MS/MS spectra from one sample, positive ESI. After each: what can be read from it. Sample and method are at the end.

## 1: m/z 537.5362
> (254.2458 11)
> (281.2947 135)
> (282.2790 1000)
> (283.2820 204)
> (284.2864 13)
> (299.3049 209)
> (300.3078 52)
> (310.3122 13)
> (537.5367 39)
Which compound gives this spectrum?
Tentatively N-[2-(hexadecanoylamino)ethyl]hexadecanamide, CCCCCCCCCCCCCCCC(=O)NCCNC(=O)CCCCCCCCCCCCCCC or a related isomer (C34H68N2O2, [M+H]+). Class: Fatty Acyls. Confidence 0.68. tR 717 s.
Fragment ions: 537.5367: C34H69N2O2+ precursor; 299.3049: C18H39N2O+; 282.2790: C18H36NO+; 281.2947: C18H37N2+
Possible structures for C34H68N2O2 [M+H]+ (probability): N-[2-(hexadecanoylamino)ethyl]hexadecanamide, CCCCCCCCCCCCCCCC(=O)NCCNC(=O)CCCCCCCCCCCCCCC 0.68; none of these 0.32

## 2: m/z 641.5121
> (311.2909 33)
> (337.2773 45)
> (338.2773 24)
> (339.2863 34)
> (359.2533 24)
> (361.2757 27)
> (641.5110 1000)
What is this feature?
Best ion formula, uncertain: C39H70NaO5+. A better scan would help confirm this. tR 724 s.

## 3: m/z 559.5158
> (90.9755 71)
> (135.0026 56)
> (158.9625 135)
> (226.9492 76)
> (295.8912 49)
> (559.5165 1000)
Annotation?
Likely inorganic or metal-containing ion. Confidence 0.65. tR 747 s.

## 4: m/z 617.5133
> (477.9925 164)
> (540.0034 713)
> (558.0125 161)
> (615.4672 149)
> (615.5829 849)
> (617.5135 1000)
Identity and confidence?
Likely inorganic or metal-containing ion. A better scan would help confirm this. Confidence 0.78. tR 758 s.

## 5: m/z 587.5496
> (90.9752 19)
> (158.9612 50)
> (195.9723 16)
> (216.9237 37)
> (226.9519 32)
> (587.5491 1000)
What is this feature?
Ion formula C36H72N2NaO2+; adduct and structure open. This ion alone may not settle the call. tR 781 s.

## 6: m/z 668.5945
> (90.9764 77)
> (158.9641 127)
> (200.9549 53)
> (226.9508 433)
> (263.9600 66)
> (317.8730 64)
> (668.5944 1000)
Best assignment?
Likely inorganic or metal-containing ion. Confidence 0.80. tR 783 s.

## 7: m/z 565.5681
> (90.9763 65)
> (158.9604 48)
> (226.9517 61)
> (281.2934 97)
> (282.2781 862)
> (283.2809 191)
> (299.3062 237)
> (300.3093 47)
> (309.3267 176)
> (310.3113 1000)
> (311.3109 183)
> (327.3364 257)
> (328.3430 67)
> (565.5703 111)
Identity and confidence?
Best ion formula, uncertain: C36H73N2O2+. The call may need more than this one scan. Confidence 0.82. tR 787 s.
Fragment ions: 565.5703: C36H73N2O2+ precursor; 327.3364: C20H43N2O+; 309.3267: C20H41N2+; 299.3062: C18H39N2O+; 282.2781: C18H36NO+; 281.2934: C18H37N2+
Possible structures for C36H72N2O2 [M+H]+ (probability): N-[2-(hexadecanoylamino)ethyl]octadecanamide, CCCCCCCCCCCCCCCCCC(=O)NCCNC(=O)CCCCCCCCCCCCCCC 0.11; CCCCCCCCCCCCCCCC(=O)NCCN(CC)C(=O)CCCCCCCCCCCCCCC (in silico) 0.05; none of these 0.84

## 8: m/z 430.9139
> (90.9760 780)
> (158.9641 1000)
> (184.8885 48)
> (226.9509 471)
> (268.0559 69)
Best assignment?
Reads as salt cluster ion (C6H6O12Na7+). Confidence 0.84. tR 791 s.

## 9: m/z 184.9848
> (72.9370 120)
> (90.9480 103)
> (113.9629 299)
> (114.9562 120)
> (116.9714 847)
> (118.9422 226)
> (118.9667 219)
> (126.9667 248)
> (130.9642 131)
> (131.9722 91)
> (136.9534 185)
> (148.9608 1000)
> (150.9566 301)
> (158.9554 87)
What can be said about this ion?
Likely inorganic or metal-containing ion. Confidence 0.80. tR 795 s.

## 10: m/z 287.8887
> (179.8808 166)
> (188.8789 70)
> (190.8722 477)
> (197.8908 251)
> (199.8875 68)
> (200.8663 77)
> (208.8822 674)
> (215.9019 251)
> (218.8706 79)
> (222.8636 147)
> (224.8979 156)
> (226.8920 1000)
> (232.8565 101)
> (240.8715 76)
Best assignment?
Likely inorganic or metal-containing ion. Confidence 0.80. tR 798 s.

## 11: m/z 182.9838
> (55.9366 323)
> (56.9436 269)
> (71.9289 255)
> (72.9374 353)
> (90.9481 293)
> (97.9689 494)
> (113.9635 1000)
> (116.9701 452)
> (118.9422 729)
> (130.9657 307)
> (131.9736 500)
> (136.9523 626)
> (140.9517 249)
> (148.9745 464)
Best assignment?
Likely inorganic or metal-containing ion. Confidence 0.80. tR 801 s.

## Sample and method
Source given for the study: food metagenome
Mass spectrometer: maXis
Extract: ethanol
Method: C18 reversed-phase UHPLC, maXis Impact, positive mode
Material: turkey
Project: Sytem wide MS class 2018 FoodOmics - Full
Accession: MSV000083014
